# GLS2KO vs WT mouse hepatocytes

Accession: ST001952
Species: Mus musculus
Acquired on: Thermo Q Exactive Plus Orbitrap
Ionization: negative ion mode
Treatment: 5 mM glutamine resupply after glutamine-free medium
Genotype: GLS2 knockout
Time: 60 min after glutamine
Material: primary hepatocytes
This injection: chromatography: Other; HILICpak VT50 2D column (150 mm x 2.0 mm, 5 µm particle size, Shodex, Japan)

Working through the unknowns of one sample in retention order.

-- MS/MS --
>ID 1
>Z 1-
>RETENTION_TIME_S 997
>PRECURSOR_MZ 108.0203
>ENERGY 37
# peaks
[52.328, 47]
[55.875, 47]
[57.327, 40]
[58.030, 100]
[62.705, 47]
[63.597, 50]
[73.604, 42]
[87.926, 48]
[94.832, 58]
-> The ion is C4H2N3O-. This scan alone may not settle the call. Much of the strong signal is not assigned to this ion.

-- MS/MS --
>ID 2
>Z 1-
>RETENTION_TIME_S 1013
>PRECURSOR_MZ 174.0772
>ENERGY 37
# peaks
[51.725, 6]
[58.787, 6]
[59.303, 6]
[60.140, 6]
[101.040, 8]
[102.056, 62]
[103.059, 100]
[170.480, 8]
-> C7H12NO4-; most likely C7H13NO4 as [M-H]-. No structure assigned. Much of the strong signal is not assigned to this ion.

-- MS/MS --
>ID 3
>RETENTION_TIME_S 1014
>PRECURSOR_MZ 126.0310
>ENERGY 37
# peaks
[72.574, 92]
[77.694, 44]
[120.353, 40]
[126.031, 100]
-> Best ion formula, uncertain: C4H4N3O2-. This ion alone may not settle the call. Much of the strong signal is not assigned to this ion.

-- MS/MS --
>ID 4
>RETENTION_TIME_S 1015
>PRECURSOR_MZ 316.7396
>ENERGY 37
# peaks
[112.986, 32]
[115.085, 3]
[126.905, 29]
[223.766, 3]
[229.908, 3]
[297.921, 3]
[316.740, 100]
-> Likely inorganic or metal-containing ion.

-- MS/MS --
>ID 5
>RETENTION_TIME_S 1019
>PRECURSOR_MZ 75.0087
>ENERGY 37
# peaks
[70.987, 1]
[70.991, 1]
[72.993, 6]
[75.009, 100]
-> The ion is C2H3O3-.

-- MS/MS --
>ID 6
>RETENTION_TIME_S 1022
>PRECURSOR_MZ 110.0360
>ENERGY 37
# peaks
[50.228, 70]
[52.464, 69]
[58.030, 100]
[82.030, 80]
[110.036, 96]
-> C4H4N3O-; most likely C4H5N3O as [M-H]-. No structure assigned.

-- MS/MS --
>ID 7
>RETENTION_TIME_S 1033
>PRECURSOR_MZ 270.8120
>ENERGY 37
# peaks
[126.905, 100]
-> Likely inorganic or metal-containing ion.

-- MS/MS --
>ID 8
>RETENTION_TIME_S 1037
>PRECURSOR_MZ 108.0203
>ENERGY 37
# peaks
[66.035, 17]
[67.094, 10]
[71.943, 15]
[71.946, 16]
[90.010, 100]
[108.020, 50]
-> Mass differences fit H2O to 90.010. C4H2N3O-; most likely C4H3N3O as [M-H]-. No structure assigned.
Chance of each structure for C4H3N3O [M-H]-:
  N#CCC(C#N)=NO (in silico) (0.15)
  2-[amino(hydroxy)methylidene]propanedinitrile, N#CC(C#N)=C(N)O (0.14)
  2-[(hydroxyamino)methylidene]propanedinitrile, N#CC(C#N)=CNO (0.03)
  none of these (0.68)

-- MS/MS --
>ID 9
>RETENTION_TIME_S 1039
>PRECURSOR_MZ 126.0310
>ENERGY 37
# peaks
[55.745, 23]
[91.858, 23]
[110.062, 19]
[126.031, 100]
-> Best ion formula, uncertain: C4H4N3O2-. This ion alone may not settle the call.

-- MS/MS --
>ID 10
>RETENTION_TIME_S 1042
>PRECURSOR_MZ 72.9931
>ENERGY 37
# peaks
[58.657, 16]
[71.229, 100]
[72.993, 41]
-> The ion is C2HO3-. May be an in-source fragment. Much of the strong signal is not assigned to this ion.

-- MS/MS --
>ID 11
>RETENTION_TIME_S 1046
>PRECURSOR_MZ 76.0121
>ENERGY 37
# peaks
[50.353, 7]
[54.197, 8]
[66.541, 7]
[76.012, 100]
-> The ion is C2H3O3-. What was isolated is the M+1 isotope of that ion.

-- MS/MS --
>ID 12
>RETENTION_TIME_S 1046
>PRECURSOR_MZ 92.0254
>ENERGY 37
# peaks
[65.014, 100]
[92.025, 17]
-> Mass differences fit HCN to 65.014. The ion is C4H2N3-. Likely class: Organonitrogen compounds. May be an in-source fragment.

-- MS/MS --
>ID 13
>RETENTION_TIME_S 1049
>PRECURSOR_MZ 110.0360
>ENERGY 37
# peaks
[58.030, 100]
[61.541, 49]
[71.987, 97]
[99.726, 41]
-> The ion is C4H4N3O-. This ion alone may not settle the call. Much of the strong signal is not assigned to this ion.

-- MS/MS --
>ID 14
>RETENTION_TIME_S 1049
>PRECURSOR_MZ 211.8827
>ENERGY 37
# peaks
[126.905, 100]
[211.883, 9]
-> Likely inorganic or metal-containing ion.

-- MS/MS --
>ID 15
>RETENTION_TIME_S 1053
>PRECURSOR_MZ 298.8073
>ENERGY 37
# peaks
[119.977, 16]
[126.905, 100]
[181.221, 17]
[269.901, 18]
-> Likely inorganic or metal-containing ion.

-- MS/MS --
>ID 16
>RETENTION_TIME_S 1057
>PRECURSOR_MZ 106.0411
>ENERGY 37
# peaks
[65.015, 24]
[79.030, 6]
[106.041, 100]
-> Mass differences fit HCN to 79.030. C5H4N3-; most likely C5H5N3 as [M-H]-. No structure assigned.

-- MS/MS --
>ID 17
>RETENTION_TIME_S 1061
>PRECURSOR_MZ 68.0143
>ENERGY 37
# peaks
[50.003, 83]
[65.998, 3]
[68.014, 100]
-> Mass differences fit H2O to 50.003. C3H2NO-; most likely C3H3NO as [M-H]-. No structure assigned.

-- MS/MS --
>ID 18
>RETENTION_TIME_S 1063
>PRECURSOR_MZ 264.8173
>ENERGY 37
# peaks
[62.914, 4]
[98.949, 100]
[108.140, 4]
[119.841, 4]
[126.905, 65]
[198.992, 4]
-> Likely inorganic or metal-containing ion.

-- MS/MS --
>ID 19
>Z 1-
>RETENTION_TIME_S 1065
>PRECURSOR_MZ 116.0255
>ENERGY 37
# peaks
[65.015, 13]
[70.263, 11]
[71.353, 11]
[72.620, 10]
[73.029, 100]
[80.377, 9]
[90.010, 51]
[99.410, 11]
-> Best ion formula, uncertain: C6H2N3-. Much of the strong signal is not assigned to this ion. The spectrum may be mixed.

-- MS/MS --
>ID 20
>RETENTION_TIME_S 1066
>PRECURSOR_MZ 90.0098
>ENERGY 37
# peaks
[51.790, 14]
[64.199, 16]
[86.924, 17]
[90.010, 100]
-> The ion is C4N3-. This ion alone may not settle the call.

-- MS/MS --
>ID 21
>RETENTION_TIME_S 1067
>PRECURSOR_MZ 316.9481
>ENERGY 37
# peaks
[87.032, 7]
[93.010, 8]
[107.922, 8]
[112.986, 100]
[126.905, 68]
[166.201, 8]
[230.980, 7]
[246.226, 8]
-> Likely inorganic or metal-containing ion. The spectrum may be mixed.

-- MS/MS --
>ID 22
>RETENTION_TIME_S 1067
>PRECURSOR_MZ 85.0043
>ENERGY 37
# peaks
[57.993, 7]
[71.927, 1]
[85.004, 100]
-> Mass differences fit HCN to 57.993. C2HN2O2-; most likely C2H2N2O2 as [M-H]-. No structure assigned.

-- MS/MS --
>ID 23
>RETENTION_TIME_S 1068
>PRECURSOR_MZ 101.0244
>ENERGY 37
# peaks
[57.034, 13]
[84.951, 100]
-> C4H5O3-; most likely C4H6O3 as [M-H]-. No structure assigned. The spectrum may be mixed.

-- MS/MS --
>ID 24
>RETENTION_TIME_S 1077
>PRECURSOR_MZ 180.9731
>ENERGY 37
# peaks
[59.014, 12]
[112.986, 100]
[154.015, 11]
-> Probably not a sample metabolite as such: salt cluster ion, C3HO4F3Na-.

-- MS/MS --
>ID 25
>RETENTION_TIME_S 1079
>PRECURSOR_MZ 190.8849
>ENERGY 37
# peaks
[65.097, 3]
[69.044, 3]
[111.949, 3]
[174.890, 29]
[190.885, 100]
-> Likely inorganic or metal-containing ion.

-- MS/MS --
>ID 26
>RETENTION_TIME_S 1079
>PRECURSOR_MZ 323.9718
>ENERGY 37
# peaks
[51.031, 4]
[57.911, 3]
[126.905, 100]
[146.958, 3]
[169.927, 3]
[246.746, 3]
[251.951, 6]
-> Likely inorganic or metal-containing ion.

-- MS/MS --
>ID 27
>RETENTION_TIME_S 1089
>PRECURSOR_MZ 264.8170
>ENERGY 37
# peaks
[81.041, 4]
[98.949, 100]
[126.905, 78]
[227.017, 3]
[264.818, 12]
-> Likely inorganic or metal-containing ion.

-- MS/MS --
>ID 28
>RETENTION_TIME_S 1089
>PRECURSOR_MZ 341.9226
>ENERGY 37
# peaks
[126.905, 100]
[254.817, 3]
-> Likely inorganic or metal-containing ion.

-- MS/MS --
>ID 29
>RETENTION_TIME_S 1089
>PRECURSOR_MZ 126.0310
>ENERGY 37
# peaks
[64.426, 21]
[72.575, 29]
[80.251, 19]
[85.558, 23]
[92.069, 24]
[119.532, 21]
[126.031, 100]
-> Best ion formula, uncertain: C4H4N3O2-. This ion alone may not settle the call. Much of the strong signal is not assigned to this ion.

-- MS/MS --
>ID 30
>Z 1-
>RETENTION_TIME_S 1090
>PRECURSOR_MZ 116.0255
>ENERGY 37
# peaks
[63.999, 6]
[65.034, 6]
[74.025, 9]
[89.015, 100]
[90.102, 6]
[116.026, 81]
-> Mass differences fit HCN to 89.015. C6H2N3-; most likely C6H3N3 as [M-H]-. No structure assigned. The spectrum may be mixed.
